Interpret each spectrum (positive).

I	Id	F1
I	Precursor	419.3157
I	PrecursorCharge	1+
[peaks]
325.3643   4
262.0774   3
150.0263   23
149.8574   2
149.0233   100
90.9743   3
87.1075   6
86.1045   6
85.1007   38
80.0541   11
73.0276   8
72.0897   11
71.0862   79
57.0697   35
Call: Candidate ion formulas, none certain: C26H43O4+, score 0.83. Top candidate: [M+H]+ of C26H42O4. Under C26H43O4+: assigned ions: 149.0233 C8H5O3+, 85.1007 C6H13+, 73.0276 C3H5O2+, 71.0862 C5H11+, 57.0697 C4H9+. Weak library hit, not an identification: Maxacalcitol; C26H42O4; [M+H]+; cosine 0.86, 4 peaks. Eluted at 607 s.

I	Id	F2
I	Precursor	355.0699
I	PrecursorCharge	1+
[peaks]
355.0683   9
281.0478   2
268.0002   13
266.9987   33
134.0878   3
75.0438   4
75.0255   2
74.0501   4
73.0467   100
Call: Reads as siloxane background ion. Eluted at 611 s.

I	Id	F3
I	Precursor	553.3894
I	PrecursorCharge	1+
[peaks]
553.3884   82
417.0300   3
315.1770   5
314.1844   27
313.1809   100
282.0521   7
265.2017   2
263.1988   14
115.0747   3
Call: Ion formula probably C30H58NaO5S+. Eluted at 613 s.
Assigned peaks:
  553.3884 = C30H58NaO5S+ precursor
  313.1809 = C15H30NaO3S+
  263.1988 = C15H28NaO2+
Ranked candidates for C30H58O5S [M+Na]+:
  Didodecyl 3,3'-sulphinylbispropionate, CCCCCCCCCCCCOC(=O)CC[S+]([O-])CCC(=O)OCCCCCCCCCCCC: 0.21
  other: 0.79

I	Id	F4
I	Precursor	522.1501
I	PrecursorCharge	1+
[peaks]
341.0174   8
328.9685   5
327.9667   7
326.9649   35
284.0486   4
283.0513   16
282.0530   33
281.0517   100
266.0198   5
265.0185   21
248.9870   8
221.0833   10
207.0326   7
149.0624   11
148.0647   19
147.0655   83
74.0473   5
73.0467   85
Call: Reads as siloxane background ion. Eluted at 631 s.

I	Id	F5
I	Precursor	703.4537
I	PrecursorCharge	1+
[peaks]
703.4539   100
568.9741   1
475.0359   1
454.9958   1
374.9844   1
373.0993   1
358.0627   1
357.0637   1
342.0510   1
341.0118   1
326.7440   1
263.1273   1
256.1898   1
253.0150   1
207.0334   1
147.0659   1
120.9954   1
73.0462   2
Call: Ion formula probably C42H64NaO7+. This scan alone may not settle the call. Eluted at 632 s.

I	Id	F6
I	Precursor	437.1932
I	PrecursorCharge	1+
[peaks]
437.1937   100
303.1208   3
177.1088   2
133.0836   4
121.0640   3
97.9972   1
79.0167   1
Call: Ion formula probably C24H30NaO6+. Eluted at 636 s.
Assigned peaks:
  437.1937 = C24H30NaO6+ precursor
  121.0640 = C8H9O+

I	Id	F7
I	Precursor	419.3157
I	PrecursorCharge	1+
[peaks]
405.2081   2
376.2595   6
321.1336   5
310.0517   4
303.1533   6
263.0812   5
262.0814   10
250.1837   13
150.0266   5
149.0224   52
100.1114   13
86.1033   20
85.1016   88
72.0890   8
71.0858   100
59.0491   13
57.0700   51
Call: Fragments with one fitting formula: 100.1114 C6H14N+, 85.1016 C6H13+, 71.0858 C5H11+, 59.0491 C3H7O+, 57.0700 C4H9+. Eluted at 636 s.

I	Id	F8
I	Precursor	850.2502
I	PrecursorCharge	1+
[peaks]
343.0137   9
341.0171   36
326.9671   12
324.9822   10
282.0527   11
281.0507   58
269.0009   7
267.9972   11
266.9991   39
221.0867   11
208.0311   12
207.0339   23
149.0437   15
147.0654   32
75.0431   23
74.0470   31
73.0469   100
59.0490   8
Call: Reads as siloxane background ion. Eluted at 643 s.

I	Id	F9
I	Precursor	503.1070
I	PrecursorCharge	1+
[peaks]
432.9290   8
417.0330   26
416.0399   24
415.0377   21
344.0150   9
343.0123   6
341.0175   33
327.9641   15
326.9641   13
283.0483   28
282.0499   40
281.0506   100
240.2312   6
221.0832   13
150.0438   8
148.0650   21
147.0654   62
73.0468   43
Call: Reads as siloxane background ion. Eluted at 646 s.

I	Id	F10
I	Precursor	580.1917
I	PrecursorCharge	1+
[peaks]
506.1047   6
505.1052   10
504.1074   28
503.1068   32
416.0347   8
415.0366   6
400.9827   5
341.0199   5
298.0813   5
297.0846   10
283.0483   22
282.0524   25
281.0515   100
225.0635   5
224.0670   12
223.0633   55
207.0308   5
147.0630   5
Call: Reads as siloxane background ion. Eluted at 652 s.

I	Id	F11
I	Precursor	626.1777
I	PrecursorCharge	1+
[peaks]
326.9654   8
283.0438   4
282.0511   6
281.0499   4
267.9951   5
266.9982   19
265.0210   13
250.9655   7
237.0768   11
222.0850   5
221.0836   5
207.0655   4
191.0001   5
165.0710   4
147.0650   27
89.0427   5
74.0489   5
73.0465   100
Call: Reads as siloxane background ion. This scan alone may not settle the call. Eluted at 653 s.

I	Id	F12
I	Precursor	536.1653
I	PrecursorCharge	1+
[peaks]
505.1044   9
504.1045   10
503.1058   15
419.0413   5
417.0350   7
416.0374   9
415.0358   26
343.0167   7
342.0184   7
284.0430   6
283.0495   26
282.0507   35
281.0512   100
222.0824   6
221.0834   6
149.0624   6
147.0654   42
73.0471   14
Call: Reads as siloxane background ion. Eluted at 655 s.

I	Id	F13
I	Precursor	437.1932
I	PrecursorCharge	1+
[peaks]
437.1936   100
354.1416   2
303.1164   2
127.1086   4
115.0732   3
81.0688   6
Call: Ion formula probably C24H30NaO6+. This scan alone may not settle the call. Eluted at 669 s.

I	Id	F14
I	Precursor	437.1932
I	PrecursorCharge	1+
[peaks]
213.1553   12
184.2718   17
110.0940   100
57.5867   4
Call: Ion formula probably C24H30NaO6+. This scan alone may not settle the call. Much of the strong signal is not assigned to this ion. Eluted at 686 s.

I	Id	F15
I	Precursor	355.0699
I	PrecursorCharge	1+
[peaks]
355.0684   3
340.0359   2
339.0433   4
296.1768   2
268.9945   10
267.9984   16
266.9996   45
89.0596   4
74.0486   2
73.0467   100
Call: Reads as siloxane background ion. Eluted at 698 s.

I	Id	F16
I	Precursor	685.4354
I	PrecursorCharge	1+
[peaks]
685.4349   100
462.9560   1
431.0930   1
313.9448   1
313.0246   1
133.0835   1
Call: Ion formula C42H63NaO4P+; adduct and structure open. Another ion of the same compound would help confirm this. Eluted at 713 s.

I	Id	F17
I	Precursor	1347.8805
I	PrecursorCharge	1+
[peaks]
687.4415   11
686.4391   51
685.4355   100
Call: Ion formula C84H126NaO8P2+; adduct and structure open. Another ion of the same compound would help confirm this. Much of the strong signal is not assigned to this ion. Eluted at 713 s.

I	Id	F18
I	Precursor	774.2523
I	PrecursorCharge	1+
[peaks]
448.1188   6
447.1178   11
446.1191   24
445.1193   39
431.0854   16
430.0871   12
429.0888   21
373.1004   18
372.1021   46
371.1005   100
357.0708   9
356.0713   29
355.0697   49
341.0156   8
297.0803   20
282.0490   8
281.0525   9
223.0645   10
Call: Reads as siloxane background ion. This scan alone may not settle the call. Eluted at 727 s.

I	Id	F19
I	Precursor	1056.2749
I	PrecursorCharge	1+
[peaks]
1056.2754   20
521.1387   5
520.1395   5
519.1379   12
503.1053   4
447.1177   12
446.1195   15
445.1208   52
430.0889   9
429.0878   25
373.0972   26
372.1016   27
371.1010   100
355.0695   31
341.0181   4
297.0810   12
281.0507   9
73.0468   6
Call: Reads as siloxane background ion. This scan alone may not settle the call. Eluted at 733 s.

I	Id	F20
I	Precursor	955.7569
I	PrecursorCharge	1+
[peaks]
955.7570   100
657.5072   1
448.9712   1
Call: Ion formula probably C57H104NaO9+. Eluted at 747 s.

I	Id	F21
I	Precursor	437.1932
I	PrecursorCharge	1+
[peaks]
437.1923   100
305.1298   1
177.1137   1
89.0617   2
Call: Ion formula probably C24H30NaO6+. This scan alone may not settle the call. Eluted at 752 s.

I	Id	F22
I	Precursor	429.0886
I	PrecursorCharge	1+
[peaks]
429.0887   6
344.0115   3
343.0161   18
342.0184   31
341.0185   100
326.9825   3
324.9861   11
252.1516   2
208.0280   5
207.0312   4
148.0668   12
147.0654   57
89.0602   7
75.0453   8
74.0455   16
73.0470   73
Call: Reads as siloxane background ion. Eluted at 759 s.

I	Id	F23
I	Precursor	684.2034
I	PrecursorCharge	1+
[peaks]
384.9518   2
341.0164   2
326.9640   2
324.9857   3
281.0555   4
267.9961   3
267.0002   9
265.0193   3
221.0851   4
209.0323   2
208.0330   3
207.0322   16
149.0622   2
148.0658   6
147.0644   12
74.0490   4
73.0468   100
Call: Reads as siloxane background ion. Eluted at 773 s.

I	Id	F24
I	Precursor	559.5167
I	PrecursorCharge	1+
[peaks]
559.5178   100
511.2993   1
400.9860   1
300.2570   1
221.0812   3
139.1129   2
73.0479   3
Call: Ion formula probably C34H68N2NaO2+. Another ion of the same compound would help confirm this. Eluted at 774 s.

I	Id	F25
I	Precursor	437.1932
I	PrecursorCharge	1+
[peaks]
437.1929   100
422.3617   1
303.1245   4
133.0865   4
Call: Ion formula probably C24H30NaO6+. This scan alone may not settle the call. Eluted at 790 s.

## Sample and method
Instrument: 6545 Q-TOF LC/MS
Study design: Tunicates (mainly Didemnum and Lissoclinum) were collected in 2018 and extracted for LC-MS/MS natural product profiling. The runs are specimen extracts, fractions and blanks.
Method: Agilent 6545 Q-TOF LC/MS
Run type: blank
Study: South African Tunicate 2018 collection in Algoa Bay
